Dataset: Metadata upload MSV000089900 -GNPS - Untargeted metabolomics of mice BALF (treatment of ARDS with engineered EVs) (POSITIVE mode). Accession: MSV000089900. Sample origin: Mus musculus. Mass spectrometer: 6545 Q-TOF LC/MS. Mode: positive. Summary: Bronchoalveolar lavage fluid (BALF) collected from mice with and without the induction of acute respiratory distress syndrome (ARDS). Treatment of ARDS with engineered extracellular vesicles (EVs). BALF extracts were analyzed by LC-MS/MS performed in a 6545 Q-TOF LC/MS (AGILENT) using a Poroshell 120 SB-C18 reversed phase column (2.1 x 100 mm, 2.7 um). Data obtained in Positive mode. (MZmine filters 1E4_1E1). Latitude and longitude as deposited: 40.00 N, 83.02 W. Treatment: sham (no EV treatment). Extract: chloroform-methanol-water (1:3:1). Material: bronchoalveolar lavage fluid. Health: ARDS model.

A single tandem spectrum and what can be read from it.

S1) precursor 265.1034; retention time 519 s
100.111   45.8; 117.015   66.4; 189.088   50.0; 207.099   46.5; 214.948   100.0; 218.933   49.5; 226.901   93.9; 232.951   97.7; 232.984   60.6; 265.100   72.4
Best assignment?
No confident formula. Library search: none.
